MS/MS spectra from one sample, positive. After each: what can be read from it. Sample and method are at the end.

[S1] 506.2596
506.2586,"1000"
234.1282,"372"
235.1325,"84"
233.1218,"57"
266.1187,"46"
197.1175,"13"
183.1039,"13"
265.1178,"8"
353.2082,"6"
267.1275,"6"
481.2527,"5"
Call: Formula candidates: C23H40NO11+ 0.11. RT = 5.2 min

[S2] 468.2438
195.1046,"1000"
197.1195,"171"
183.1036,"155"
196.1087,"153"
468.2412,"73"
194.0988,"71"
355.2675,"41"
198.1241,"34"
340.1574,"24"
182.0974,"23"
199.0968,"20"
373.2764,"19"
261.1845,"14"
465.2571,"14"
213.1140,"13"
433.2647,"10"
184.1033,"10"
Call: Formula candidates: C24H38NO6S+ 0.24. RT = 5.2 min

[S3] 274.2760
274.2762,"1000" "C16H36NO2+ precursor"
256.2661,"228" "C16H34NO+"
106.0884,"141" "C4H12NO2+"
230.2501,"56" "C14H32NO+"
88.0773,"56" "C4H10NO+"
257.2687,"48"
212.2383,"39" "C14H30N+"
207.1212,"36"
195.0989,"32"
102.0946,"25"
189.1297,"23"
183.1048,"21"
95.0858,"20" "C7H11+"
149.0603,"19"
98.0545,"19"
144.0753,"18"
105.0718,"17"
147.1109,"17"
156.0919,"16"
209.0817,"16"
178.9778,"15"
120.0897,"15"
121.1079,"15"
150.1289,"15"
139.0767,"15"
101.9843,"13"
153.0645,"13"
194.0903,"13"
Call: Ion formula C16H36NO2+; adduct and structure open. RT = 5.2 min.
Ranked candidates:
  Palmitic acid, CCCCCCCCCCCCCCCC(=O)O as [M+NH4]+ 28%
  Lauryldiethanolamine, CCCCCCCCCCCCN(CCO)CCO as [M+H]+ 16%
  Methyl pentadecanoate, CCCCCCCCCCCCCCC(=O)OC as [M+NH4]+ 3%
  other 53%

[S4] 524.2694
235.1360,"1000" "C14H19O3+"
524.2689,"549" "C30H38NO7+ precursor"
236.1418,"354"
234.1296,"91" "C17H16N+"
220.1133,"70" "C16H14N+"
237.1466,"40"
268.1344,"30"
221.1162,"23"
522.2570,"17"
219.1052,"11"
Call: Ion formula probably C30H38NO7+. A better scan would help confirm this. RT = 5.2 min

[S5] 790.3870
105.0710,"1000" "C8H9+"
387.1821,"897" "C22H27O6+"
121.0661,"609" "C8H9O+"
267.1248,"464" "C14H19O5+"
409.1669,"378" "C24H25O6+"
388.1855,"228"
147.0669,"204" "C6H11O4+"
129.0562,"144" "C6H9O3+"
410.1704,"80"
106.0745,"55"
281.1073,"48"
122.0682,"47"
407.2485,"44"
183.1039,"40" "C10H15O3+"
268.1295,"36"
111.0442,"35"
403.2500,"31"
148.0713,"29"
389.1934,"28"
369.1711,"23"
119.0511,"22"
401.2306,"19"
127.0395,"18"
203.1061,"17"
233.0828,"17"
249.1132,"17"
103.0548,"17"
323.1925,"16"
Call: Ion formula probably C44H56NO12+. Another ion of the same compound would help confirm this. RT = 5.3 min

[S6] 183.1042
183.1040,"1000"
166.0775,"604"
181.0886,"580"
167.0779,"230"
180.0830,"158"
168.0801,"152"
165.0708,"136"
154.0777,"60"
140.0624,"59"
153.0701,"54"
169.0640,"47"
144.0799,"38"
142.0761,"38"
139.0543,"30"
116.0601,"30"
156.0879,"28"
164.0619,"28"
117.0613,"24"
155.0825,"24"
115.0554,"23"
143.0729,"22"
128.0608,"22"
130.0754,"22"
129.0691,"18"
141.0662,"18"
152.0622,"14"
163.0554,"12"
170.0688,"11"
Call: Ion formula probably C10H15O3+. Possibly formed in the source. RT = 5.3 min

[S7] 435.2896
139.0515,"1000" "C6H7N2O2+"
435.2907,"442" "C24H39N2O5+ precursor"
335.1914,"215"
400.3236,"201"
121.0405,"182" "C6H5N2O+"
353.2024,"162"
417.2825,"141"
183.1049,"132"
125.0982,"91" "C8H13O+"
140.0525,"88"
339.2711,"67"
336.1978,"51"
215.1809,"47" "C16H23+"
401.3264,"47"
354.2065,"47"
197.1183,"45" "C11H17O3+"
109.1029,"45" "C8H13+"
317.1780,"44" "C19H25O4+"
135.1195,"42"
182.0982,"41" "C13H12N+"
149.1331,"38"
159.1162,"37"
201.1639,"34"
93.0461,"32"
418.2788,"31"
321.2603,"31"
243.2144,"31"
110.0738,"30"
Call: Ion formula probably C24H39N2O5+. A better scan would help confirm this. RT = 5.3 min

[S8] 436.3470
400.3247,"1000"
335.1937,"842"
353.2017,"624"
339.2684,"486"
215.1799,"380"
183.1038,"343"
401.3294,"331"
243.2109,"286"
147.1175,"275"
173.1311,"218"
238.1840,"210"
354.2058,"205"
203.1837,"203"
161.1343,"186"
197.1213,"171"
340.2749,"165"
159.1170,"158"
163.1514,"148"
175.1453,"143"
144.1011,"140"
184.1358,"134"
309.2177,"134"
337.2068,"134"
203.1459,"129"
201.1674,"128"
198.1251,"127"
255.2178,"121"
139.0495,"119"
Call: Ion formula probably C26H46NO4+. RT = 5.4 min

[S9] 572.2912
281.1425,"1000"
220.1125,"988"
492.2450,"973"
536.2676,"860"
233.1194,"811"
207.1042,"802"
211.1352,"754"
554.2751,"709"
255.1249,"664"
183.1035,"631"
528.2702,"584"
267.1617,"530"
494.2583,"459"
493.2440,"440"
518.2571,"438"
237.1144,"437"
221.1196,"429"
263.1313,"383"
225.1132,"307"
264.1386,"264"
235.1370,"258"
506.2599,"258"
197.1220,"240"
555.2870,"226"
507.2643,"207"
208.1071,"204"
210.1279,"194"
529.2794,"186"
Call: Formula candidates: C31H42NO9+ 0.12. Neutral losses: 2 H2O to 536.2676, 3 H2O to 518.2571. RT = 5.4 min

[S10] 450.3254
414.3038,"1000" "C26H40NO3+"
339.2711,"897" "C24H35O+"
321.2606,"537" "C24H33+"
215.1807,"411" "C16H23+"
161.1337,"298" "C12H17+"
211.1491,"279" "C16H19+"
201.1666,"259" "C15H21+"
415.3070,"253"
147.1172,"238" "C11H15+"
135.1183,"235" "C10H15+"
107.0872,"232" "C8H11+"
159.1184,"229" "C12H15+"
229.1631,"226"
243.1768,"219" "C17H23O+"
340.2750,"216"
229.1944,"207" "C17H25+"
213.1656,"199" "C16H21+"
133.1026,"191" "C10H13+"
158.0834,"189" "C7H12NO3+"
227.1812,"187" "C17H23+"
187.1488,"186" "C14H19+"
177.1293,"175" "C12H17O+"
203.1460,"173" "C14H19O+"
199.1494,"173" "C15H19+"
119.0868,"160" "C9H11+"
149.1330,"158" "C11H17+"
231.1761,"158" "C16H23O+"
175.1497,"157" "C13H19+"
Call: [M+H]+ of C26H43NO5, probably Glycoursodeoxycholic acid, CC(CCC(=O)NCC(=O)O)C1CCC2C3C(O)CC4CC(O)CCC4(C)C3CCC12C. Class: Steroids and steroid derivatives. RT = 5.4 min.
Ranked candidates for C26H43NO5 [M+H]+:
  Glycoursodeoxycholic acid, CC(CCC(=O)NCC(=O)O)C1CCC2C3C(O)CC4CC(O)CCC4(C)C3CCC12C 81%
  glycodeoxycholic acid, CC(CCC(=O)NCC(=O)O)C1CCC2C3CCC4CC(O)CCC4(C)C3CC(O)C12C 3%
  other 16%

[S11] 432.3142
137.0465,"1000"
432.3126,"172" "C26H42NO4+ precursor"
335.1911,"144"
197.1211,"88"
353.1999,"69"
183.1024,"61" "C10H15O3+"
171.1163,"58" "C13H15+"
139.0525,"52"
138.0469,"45"
114.0569,"39"
414.3007,"37"
219.1415,"36"
198.1338,"36"
225.1257,"35"
108.0841,"34"
156.0822,"32"
110.0338,"32"
118.0840,"32"
206.1003,"31"
105.0704,"30"
100.0863,"30"
241.2039,"30"
213.1675,"27"
304.2023,"27"
217.1933,"27"
228.1631,"27"
387.2666,"27"
145.0722,"26"
Call: Ion formula probably C26H42NO4+. RT = 5.4 min

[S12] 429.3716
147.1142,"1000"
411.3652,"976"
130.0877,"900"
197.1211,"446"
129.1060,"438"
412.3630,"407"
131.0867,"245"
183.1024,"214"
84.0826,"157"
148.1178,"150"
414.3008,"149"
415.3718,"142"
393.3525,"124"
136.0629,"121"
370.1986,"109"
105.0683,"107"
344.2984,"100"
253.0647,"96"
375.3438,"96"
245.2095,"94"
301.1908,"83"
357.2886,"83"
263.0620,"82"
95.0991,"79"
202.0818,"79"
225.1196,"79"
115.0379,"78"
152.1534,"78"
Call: Ion formula probably C24H49N2O4+. RT = 5.5 min

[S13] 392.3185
215.1812,"1000" "C16H23+"
339.2711,"987" "C24H35O+"
161.1341,"930" "C12H17+"
355.2658,"916"
133.1020,"713" "C10H13+"
309.2619,"668" "C23H33+"
159.1176,"653" "C12H15+"
356.2978,"594" "C24H38NO+"
199.1501,"561" "C15H19+"
187.1480,"529" "C14H19+"
147.1177,"515" "C11H15+"
211.1481,"495" "C16H19+"
135.1183,"482" "C10H15+"
145.1025,"474" "C11H13+"
213.1643,"472" "C16H21+"
327.2704,"470" "C23H35O+"
107.0862,"423" "C8H11+"
321.2577,"416" "C24H33+"
201.1656,"391" "C15H21+"
175.1482,"386" "C13H19+"
185.1369,"336"
119.0863,"330" "C9H11+"
105.0709,"330" "C8H9+"
337.2562,"328"
227.1843,"320"
121.1020,"316" "C9H13+"
149.1346,"296" "C11H17+"
131.0868,"285" "C10H11+"
Call: Tentatively CC(CCC(N)=O)C1CCC2C3CCC4CC(O)CCC4(C)C3CC(O)C12C or a related isomer (C24H41NO3, [M+H]+). A better scan would help confirm this. RT = 5.5 min.
Ranked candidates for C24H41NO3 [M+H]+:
  CC(CCC(N)=O)C1CCC2C3CCC4CC(O)CCC4(C)C3CC(O)C12C 31%
  CC(CCC(N)=O)C1CCC2C3C(O)CC4CC(O)CCC4(C)C3CCC12C 9%
  other 60%

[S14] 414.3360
183.1048,"1000"
197.1224,"216"
147.1141,"149" "C6H15N2O2+"
414.3332,"129" "C22H44N3O4+ precursor"
184.1074,"126"
397.3095,"122" "C22H41N2O4+"
133.1045,"99"
123.1193,"95"
161.1326,"93" "C12H17+"
267.1327,"90"
187.1542,"90"
105.0723,"84"
189.0094,"83"
211.1356,"78" "C12H19O3+"
145.1008,"74" "C11H13+"
131.0884,"73"
398.3207,"72"
205.1106,"72"
271.2078,"71" "C19H27O+"
84.0825,"71" "C5H10N+"
175.1473,"70" "C13H19+"
232.1241,"70"
245.1961,"70"
171.1203,"68"
135.1206,"67"
159.1170,"67" "C12H15+"
149.1020,"66"
287.0694,"64"
Call: C22H44N3O4+; most likely C22H43N3O4 as [M+H]+. No structure assigned. Class: Carboxylic acids and derivatives. A better scan would help confirm this. RT = 5.5 min.
Ranked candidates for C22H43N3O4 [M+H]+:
  CCCCCCCCCCCCCC(=O)NCCCCC(NC(=O)CN)C(=O)O (in silico) 7%
  CCCCCCCCCCCCCC(=O)NCC(=O)NC(CCCCN)C(=O)O (in silico) 5%
  other 88%

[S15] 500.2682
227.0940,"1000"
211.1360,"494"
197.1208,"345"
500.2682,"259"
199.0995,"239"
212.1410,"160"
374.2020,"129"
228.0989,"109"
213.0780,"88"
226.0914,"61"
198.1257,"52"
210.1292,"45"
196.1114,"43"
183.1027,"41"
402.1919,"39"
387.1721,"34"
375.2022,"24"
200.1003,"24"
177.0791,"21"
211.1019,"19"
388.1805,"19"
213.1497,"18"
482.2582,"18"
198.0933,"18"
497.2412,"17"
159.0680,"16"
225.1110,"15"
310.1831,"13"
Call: Formula candidates: C28H38NO7+ 0.70; C25H42NO7S+ 0.29. Under C28H38NO7+: main product ions: 374.2020 C21H28NO5+, 227.0940 C11H15O5+, 226.0914 C7H16NO7+, 213.0780 C10H13O5+, 211.1360 C12H19O3+, 210.1292 C15H16N+, 199.0995 C10H15O4+, 196.1114 C14H14N+, 183.1027 C10H15O3+. RT = 5.5 min

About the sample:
Source: Mus musculus
Instrument: impact
Run details: health: healthy; method: C18 RP-UHPLC, Bruker Maxis Impact, positive ESI; extract: methanol-water (1:1); material: caecum tissue
Data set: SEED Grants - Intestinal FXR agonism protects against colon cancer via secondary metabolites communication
